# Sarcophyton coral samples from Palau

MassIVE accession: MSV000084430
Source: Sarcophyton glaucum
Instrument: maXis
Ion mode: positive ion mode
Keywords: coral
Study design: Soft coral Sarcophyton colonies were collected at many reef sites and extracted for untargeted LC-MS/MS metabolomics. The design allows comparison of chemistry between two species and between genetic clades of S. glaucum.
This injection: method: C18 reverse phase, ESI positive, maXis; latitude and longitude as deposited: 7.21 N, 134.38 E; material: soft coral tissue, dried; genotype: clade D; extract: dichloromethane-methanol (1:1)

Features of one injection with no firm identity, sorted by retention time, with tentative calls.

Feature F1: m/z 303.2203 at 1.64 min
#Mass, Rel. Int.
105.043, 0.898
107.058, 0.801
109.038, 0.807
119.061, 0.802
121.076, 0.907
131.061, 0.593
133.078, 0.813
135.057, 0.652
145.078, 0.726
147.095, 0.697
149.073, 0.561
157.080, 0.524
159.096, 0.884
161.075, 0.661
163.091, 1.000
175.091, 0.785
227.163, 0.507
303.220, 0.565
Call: By mass alone: 119.061 C7H7N2+.

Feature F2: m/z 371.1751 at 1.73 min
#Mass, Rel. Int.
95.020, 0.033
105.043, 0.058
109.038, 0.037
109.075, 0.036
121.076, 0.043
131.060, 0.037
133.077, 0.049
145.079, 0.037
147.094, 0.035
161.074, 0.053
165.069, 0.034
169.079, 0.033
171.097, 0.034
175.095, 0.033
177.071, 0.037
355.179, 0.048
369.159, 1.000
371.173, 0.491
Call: Best ion formula, uncertain: C19H24ClN6+. Another ion of the same compound would help confirm this.

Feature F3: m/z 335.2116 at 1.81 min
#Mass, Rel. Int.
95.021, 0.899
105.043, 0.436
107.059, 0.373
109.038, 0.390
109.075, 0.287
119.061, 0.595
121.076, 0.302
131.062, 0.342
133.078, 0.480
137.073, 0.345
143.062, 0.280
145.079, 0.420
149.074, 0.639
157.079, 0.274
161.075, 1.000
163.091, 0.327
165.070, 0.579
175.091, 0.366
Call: By mass alone: 119.061 C7H7N2+.

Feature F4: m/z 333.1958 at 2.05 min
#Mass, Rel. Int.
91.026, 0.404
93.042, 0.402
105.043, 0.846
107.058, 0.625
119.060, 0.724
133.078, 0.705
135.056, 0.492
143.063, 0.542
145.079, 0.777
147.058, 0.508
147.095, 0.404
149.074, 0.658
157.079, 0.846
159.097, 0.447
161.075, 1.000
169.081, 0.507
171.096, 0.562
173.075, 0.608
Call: By mass alone: 119.060 C7H7N2+.

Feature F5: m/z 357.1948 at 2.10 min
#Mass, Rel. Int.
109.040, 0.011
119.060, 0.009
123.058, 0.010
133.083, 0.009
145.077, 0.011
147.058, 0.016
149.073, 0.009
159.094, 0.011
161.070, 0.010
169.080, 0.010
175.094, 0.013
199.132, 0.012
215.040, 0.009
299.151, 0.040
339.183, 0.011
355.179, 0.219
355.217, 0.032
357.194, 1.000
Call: Ranked ion formulas (unconfirmed): C17H30N2O4P+ (score 0.55, explains 53%). The first would be C17H29N2O4P as [M+H]+. If C17H30N2O4P+: peaks explained: 339.183 C17H28N2O3P+, 299.151 C14H24N2O3P+, 161.070 C9H9N2O+, 119.060 C7H7N2+, 109.040 C5H5N2O+.

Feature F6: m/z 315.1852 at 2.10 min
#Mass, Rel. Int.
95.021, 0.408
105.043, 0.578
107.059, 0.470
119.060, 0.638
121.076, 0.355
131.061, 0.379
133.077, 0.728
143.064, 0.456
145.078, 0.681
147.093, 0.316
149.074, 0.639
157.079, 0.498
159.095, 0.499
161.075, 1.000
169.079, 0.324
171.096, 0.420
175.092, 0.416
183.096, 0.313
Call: By mass alone: 119.060 C7H7N2+.

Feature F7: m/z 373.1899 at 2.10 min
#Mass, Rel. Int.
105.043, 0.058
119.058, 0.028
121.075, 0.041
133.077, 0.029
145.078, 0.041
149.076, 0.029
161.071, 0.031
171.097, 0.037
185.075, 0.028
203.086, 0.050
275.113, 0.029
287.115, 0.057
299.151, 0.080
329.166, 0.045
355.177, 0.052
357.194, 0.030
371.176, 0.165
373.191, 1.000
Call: Unknown.

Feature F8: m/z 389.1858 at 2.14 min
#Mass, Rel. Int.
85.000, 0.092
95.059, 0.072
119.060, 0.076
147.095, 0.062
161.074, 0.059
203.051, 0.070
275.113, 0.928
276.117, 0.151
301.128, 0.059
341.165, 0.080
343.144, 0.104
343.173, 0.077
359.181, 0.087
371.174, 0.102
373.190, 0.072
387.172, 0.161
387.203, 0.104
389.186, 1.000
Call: Mass differences fit H2O to 371.174, C2H6O to 343.144. By mass alone: 119.060 C7H7N2+. Ranked ion formulas (unconfirmed): C16H29N4O5S+ (score 0.18, explains 60%).

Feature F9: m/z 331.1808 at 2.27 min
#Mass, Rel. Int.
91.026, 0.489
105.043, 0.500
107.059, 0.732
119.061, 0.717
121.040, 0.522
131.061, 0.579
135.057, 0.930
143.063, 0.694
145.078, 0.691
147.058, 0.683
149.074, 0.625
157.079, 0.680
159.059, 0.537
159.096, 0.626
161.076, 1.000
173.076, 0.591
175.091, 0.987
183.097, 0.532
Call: By mass alone: 119.061 C7H7N2+.

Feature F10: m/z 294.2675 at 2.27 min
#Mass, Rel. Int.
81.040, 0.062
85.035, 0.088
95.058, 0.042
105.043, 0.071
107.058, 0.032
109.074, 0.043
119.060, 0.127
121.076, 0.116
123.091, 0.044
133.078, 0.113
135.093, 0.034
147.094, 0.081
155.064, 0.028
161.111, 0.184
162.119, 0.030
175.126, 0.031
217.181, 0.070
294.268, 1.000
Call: Unassigned.

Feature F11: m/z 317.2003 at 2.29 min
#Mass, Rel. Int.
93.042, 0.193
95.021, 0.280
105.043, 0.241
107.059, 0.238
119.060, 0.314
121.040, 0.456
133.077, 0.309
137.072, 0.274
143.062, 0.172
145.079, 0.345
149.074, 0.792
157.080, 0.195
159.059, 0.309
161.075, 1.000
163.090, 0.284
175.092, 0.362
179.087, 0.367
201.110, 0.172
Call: By mass alone: 119.060 C7H7N2+.

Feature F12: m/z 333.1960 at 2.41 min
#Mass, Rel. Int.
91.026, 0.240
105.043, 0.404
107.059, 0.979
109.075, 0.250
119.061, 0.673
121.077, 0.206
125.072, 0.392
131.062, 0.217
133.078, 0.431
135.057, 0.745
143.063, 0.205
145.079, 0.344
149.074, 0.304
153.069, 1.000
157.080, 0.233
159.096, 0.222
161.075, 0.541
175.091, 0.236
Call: By mass alone: 119.061 C7H7N2+.

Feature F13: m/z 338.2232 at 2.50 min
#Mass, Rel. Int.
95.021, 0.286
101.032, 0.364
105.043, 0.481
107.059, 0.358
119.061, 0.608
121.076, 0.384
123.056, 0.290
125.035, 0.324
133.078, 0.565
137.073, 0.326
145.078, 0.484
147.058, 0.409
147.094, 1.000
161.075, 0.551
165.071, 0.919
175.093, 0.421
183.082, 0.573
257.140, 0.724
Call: By mass alone: 123.056 C6H7N2O+, 119.061 C7H7N2+.

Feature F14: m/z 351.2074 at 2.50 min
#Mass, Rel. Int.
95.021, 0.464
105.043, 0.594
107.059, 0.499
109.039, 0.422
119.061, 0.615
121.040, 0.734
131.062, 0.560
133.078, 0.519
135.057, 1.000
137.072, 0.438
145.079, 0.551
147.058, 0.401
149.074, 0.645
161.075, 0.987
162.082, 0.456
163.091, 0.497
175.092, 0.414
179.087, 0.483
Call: By mass alone: 119.061 C7H7N2+.

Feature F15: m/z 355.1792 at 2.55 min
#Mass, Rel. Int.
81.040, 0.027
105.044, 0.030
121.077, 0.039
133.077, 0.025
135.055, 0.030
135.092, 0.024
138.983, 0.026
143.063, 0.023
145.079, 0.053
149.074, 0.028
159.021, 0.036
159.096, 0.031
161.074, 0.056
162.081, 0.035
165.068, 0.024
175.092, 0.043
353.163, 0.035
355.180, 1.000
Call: By mass alone: 135.092 C8H11N2+.

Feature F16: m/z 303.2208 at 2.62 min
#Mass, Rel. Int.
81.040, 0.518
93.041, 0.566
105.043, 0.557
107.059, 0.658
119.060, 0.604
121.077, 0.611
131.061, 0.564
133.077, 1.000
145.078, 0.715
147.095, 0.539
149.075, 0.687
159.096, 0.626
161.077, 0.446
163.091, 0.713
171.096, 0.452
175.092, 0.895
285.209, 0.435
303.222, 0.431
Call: Mass differences fit H2O to 285.209.

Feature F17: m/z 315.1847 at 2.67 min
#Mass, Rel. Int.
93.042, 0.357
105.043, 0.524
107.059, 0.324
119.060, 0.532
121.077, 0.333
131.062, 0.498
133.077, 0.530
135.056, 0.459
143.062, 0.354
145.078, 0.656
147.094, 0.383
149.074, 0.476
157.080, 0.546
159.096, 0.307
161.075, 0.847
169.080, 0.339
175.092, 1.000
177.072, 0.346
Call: By mass alone: 119.060 C7H7N2+.

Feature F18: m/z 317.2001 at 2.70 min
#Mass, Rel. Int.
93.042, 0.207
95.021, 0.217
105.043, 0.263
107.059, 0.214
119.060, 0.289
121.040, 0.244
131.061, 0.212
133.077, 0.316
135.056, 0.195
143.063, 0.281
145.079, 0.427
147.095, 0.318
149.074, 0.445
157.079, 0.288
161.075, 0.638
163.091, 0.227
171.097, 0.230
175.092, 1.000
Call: By mass alone: 119.060 C7H7N2+.

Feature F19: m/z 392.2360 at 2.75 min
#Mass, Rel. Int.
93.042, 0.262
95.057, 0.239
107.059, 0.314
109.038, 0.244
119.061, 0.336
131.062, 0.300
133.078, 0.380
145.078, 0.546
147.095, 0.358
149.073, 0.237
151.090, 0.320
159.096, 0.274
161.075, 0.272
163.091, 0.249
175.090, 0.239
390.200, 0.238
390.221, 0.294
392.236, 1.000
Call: By mass alone: 119.061 C7H7N2+.

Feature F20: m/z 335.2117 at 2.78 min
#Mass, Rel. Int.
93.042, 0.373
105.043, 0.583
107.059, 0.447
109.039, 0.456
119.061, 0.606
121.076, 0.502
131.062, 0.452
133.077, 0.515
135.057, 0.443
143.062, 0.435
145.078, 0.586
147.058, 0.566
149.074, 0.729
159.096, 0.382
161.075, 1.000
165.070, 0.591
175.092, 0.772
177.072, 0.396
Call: By mass alone: 119.061 C7H7N2+.

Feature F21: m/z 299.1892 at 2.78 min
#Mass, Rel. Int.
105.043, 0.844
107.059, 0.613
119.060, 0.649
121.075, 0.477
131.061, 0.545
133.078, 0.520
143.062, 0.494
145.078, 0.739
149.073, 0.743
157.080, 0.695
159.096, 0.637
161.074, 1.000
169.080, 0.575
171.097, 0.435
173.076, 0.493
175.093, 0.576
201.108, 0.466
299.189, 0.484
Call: Unassigned.

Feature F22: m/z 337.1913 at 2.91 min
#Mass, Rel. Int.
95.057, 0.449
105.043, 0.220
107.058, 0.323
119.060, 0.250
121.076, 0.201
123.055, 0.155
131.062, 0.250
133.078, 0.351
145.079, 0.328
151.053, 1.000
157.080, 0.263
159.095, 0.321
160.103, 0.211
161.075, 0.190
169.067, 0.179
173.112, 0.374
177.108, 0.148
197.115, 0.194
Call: By mass alone: 123.055 C6H7N2O+, 119.060 C7H7N2+.

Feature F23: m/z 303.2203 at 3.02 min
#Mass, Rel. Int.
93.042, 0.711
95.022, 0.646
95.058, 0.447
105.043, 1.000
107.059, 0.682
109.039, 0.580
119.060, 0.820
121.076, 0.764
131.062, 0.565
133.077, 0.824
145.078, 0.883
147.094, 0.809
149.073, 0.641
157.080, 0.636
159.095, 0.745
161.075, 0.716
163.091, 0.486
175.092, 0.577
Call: Not annotated.

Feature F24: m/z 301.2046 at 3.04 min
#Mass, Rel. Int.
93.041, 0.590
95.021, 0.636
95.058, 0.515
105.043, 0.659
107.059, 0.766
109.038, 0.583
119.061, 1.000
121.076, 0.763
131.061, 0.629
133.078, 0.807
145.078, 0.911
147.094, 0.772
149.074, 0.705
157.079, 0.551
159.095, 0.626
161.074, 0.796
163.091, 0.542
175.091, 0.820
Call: Unassigned.

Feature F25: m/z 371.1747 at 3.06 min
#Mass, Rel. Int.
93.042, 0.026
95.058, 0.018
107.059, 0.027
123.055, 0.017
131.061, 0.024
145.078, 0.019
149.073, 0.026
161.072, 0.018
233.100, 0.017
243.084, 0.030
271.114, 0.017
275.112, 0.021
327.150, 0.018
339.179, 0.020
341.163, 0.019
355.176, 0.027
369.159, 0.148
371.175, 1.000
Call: Mass differences fit CH2O to 341.163.
